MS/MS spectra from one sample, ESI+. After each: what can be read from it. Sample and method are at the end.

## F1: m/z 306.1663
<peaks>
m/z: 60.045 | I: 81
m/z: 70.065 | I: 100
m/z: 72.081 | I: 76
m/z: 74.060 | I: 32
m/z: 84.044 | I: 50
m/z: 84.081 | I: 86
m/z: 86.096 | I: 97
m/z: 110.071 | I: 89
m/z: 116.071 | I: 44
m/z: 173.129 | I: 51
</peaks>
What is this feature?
Ion C12H24N3O6+, likely [M+H]+ of C12H23N3O6; structure open. This scan alone may not settle the call. (p = 0.78). tR 33 s.
Peak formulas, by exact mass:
  60.045 = C2H6NO+
  70.065 = C4H8N+
  72.081 = C4H10N+
  74.060 = C3H8NO+
  84.044 = C4H6NO+
  84.081 = C5H10N+
  86.096 = C5H12N+
  110.071 = C5H8N3+
  116.071 = C5H10NO2+
  173.129 = C8H17N2O2+
Ranked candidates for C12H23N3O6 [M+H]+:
  Ser-Ser-Leu, CC(C)CC(NC(=O)C(CO)NC(=O)C(N)CO)C(=O)O 28%
  Ser-Ser-Ile, CCC(C)C(NC(=O)C(CO)NC(=O)C(N)CO)C(=O)O 12%
  not listed 60%

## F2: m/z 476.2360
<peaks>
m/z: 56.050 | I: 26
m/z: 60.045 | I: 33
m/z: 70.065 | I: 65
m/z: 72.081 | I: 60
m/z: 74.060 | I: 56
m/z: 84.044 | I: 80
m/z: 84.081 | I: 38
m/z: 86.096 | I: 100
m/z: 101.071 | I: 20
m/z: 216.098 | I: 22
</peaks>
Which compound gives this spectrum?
Ion C19H34N5O9+, likely [M+H]+ of C19H33N5O9; structure open. (p = 0.88). tR 101 s.
Peak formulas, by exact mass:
  56.050 = C3H6N+
  60.045 = C2H6NO+
  70.065 = C4H8N+
  72.081 = C4H10N+
  74.060 = C3H8NO+
  84.044 = C4H6NO+
  84.081 = C5H10N+
  86.096 = C5H12N+
  101.071 = C4H9N2O+
  216.098 = C8H14N3O4+

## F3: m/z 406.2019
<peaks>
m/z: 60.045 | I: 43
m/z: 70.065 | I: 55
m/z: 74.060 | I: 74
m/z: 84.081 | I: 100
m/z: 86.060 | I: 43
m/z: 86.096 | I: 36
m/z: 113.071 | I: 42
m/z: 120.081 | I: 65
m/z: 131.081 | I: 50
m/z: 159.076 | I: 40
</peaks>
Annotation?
Fragments with one fitting formula: 159.076 C6H11N2O3+, 131.081 C5H11N2O2+, 120.081 C8H10N+, 113.071 C5H9N2O+, 86.096 C5H12N+, 86.060 C4H8NO+, 84.081 C5H10N+, 74.060 C3H8NO+, 70.065 C4H8N+, 60.045 C2H6NO+. tR 103 s.

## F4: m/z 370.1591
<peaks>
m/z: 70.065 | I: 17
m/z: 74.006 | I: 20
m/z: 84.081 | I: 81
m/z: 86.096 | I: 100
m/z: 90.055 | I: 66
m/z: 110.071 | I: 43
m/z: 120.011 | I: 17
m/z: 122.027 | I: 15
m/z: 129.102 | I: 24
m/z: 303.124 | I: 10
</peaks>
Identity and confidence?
Ion C14H25N3NaO7+, likely [M+Na]+ of C14H25N3O7; structure open. This ion alone may not settle the call. (p = 0.85). tR 54 s.
Peak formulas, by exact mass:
  70.065 = C4H8N+
  84.081 = C5H10N+
  86.096 = C5H12N+
  90.055 = C3H8NO2+
  110.071 = C5H8N3+
  129.102 = C6H13N2O+

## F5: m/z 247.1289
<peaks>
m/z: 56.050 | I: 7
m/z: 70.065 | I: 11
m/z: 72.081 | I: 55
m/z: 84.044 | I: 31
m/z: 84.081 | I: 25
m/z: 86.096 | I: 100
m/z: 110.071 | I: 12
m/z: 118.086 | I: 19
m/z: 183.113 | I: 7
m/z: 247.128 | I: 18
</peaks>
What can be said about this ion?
Ion C10H19N2O5+, likely [M+H]+ of C10H18N2O5; structure open. Class: Carboxylic acids and derivatives. (p = 0.96). tR 26 s.
Peak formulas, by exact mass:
  56.050 = C3H6N+
  70.065 = C4H8N+
  72.081 = C4H10N+
  84.044 = C4H6NO+
  84.081 = C5H10N+
  86.096 = C5H12N+
  118.086 = C5H12NO2+
  183.113 = C9H15N2O2+
  247.128 = C10H19N2O5+ (precursor)
Ranked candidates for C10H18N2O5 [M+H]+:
  Ile-Asp, CCC(C)C(N)C(=O)NC(CC(=O)O)C(=O)O 13%
  Leu-Asp, CC(C)CC(N)C(=O)NC(CC(=O)O)C(=O)O 11%
  Asp-Ile, CCC(C)C(NC(=O)C(N)CC(=O)O)C(=O)O 7%
  not listed 69%

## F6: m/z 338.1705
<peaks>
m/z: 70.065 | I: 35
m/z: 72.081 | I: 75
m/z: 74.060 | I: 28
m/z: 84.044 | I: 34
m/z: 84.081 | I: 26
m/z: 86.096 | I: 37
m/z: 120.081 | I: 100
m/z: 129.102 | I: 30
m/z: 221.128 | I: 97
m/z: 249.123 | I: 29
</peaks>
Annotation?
Tentatively Ala-Thr-Phe, CC(N)C(=O)NC(C(=O)NC(Cc1ccccc1)C(=O)O)C(C)O or a related isomer (C16H23N3O5, [M+H]+). (p = 0.50). tR 125 s.
Peak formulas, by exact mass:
  70.065 = C4H8N+
  72.081 = C4H10N+
  74.060 = C3H8NO+
  84.044 = C4H6NO+
  84.081 = C5H10N+
  86.096 = C5H12N+
  120.081 = C8H10N+
  129.102 = C6H13N2O+
  221.128 = C12H17N2O2+
  249.123 = C13H17N2O3+

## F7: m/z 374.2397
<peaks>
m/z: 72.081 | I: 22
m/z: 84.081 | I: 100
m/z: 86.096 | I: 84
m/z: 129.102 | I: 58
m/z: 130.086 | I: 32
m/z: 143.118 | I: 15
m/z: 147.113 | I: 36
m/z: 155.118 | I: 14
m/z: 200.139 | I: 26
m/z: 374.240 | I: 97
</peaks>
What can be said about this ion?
Tentatively asparagylleucyllysine, CC(C)CC(NC(=O)C(N)CC(N)=O)C(=O)NC(CCCCN)C(=O)O or a related isomer (C16H31N5O5, [M+H]+). Class: Polypeptides. (p = 0.51). tR 23 s.
Peak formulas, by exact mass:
  72.081 = C4H10N+
  84.081 = C5H10N+
  86.096 = C5H12N+
  129.102 = C6H13N2O+
  130.086 = C6H12NO2+
  143.118 = C7H15N2O+
  147.113 = C6H15N2O2+
  155.118 = C8H15N2O+
  200.139 = C9H18N3O2+
  374.240 = C16H32N5O5+ (precursor)
Ranked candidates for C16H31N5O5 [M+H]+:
  asparagylleucyllysine, CC(C)CC(NC(=O)C(N)CC(N)=O)C(=O)NC(CCCCN)C(=O)O 21%
  asparagylisoleucyllysine, CCC(C)C(NC(=O)C(N)CC(N)=O)C(=O)NC(CCCCN)C(=O)O 7%
  not listed 72%

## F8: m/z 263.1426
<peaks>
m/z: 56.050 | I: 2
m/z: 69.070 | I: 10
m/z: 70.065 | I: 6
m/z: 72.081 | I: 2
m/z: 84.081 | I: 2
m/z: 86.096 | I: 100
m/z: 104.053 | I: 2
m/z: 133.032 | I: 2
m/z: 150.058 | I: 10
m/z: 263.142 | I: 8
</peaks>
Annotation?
Ion C11H23N2O3S+, likely [M+H]+ of C11H22N2O3S; structure open. Class: Carboxylic acids and derivatives. (p = 0.93). tR 134 s.
Peak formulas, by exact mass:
  69.070 = C5H9+
  70.065 = C4H8N+
  86.096 = C5H12N+
  150.058 = C5H12NO2S+
  263.142 = C11H23N2O3S+ (precursor)
Ranked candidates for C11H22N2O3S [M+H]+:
  Leu-met, CSCCC(NC(=O)C(N)CC(C)C)C(=O)O 17%
  H-Ile-Met-OH, CCC(C)C(N)C(=O)NC(CCSC)C(=O)O 7%
  not listed 76%

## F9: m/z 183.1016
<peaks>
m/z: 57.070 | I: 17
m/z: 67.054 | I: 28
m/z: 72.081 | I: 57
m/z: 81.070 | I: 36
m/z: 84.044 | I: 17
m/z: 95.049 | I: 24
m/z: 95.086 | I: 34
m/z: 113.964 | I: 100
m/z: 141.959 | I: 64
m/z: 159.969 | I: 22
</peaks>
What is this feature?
Composition C10H15O3+; not identified further. Much of the strong signal is not assigned to this ion. tR 7 s.

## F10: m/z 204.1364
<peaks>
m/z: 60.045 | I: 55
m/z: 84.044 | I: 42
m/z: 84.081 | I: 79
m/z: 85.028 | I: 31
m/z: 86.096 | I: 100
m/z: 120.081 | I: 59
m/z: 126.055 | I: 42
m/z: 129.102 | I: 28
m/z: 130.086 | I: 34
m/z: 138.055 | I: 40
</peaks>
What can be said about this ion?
Fragments with one fitting formula: 120.081 C8H10N+, 86.096 C5H12N+, 84.081 C5H10N+, 84.044 C4H6NO+, 60.045 C2H6NO+. tR 115 s.

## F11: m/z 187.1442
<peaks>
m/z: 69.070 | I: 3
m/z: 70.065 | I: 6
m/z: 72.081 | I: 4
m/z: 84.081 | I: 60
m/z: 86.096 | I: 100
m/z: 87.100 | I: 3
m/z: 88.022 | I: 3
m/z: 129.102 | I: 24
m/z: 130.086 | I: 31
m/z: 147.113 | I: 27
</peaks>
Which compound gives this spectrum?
Ion C9H19N2O2+, likely [M+H]+ of C9H18N2O2; structure open. (p = 0.80). tR 72 s.
Peak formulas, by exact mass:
  70.065 = C4H8N+
  84.081 = C5H10N+
  86.096 = C5H12N+
  129.102 = C6H13N2O+
  130.086 = C6H12NO2+
  147.113 = C6H15N2O2+

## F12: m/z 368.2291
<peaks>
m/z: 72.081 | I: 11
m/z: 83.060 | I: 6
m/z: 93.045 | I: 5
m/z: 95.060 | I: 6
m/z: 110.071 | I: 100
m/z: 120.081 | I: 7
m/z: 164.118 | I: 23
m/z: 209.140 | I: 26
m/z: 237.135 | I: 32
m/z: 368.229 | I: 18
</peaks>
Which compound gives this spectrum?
Ion C17H30N5O4+, likely [M+H]+ of C17H29N5O4; structure open. (p = 0.98). tR 81 s.
Peak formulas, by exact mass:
  72.081 = C4H10N+
  83.060 = C4H7N2+
  93.045 = C5H5N2+
  95.060 = C5H7N2+
  110.071 = C5H8N3+
  120.081 = C8H10N+
  164.118 = C9H14N3+
  209.140 = C10H17N4O+
  237.135 = C11H17N4O2+
  368.229 = C17H30N5O4+ (precursor)
Ranked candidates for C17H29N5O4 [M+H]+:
  CC(C)CC(NC(=O)C(NC(=O)C(N)Cc1cnc[nH]1)C(C)C)C(=O)O 12%
  CCC(C)C(NC(=O)C(NC(=O)C(N)Cc1cnc[nH]1)C(C)C)C(=O)O 9%
  not listed 79%

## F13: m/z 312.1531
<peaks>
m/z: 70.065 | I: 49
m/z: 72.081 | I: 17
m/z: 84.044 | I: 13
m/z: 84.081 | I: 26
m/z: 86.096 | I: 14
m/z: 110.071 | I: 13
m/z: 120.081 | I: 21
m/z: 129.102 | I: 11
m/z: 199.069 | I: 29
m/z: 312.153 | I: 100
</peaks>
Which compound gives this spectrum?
Ion C12H23N3NaO5+, likely [M+Na]+ of C12H23N3O5; structure open. This ion alone may not settle the call. (p = 0.84). tR 76 s.
Peak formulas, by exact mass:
  70.065 = C4H8N+
  72.081 = C4H10N+
  84.044 = C4H6NO+
  84.081 = C5H10N+
  86.096 = C5H12N+
  110.071 = C5H8N3+
  120.081 = C8H10N+
  129.102 = C6H13N2O+
  199.069 = C6H12N2NaO4+
  312.153 = C12H23N3NaO5+ (precursor)

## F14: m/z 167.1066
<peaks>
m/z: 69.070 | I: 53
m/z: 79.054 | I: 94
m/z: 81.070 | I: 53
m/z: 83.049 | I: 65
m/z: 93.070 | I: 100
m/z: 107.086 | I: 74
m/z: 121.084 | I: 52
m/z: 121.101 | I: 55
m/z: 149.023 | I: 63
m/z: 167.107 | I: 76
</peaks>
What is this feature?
Losses from the precursor: CH2O2 to 121.101, C2H4O2 to 107.086. Fragments with one fitting formula: 121.101 C9H13+, 107.086 C8H11+, 93.070 C7H9+, 83.049 C5H7O+, 81.070 C6H9+, 79.054 C6H7+, 69.070 C5H9+. tR 9 s.

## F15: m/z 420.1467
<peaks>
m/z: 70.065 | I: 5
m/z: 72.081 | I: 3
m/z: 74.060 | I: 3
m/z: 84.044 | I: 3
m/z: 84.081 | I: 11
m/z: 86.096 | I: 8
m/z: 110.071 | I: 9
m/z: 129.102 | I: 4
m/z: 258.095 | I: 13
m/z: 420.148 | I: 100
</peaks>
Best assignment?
Losses from the precursor: C6H10O5 to 258.095. Fragments with one fitting formula: 129.102 C6H13N2O+, 110.071 C5H8N3+, 86.096 C5H12N+, 84.081 C5H10N+, 84.044 C4H6NO+, 74.060 C3H8NO+, 72.081 C4H10N+, 70.065 C4H8N+. tR 27 s.

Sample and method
Organism or sample type: Mus musculus
Acquired on: Q Exactive
Time: 12 days post infection
Health: healthy
Method: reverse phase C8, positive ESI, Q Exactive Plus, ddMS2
Material: cecum tissue
Treatment: uninfected control
Dataset: Mice GIMap Large-Intestine Positive
Repository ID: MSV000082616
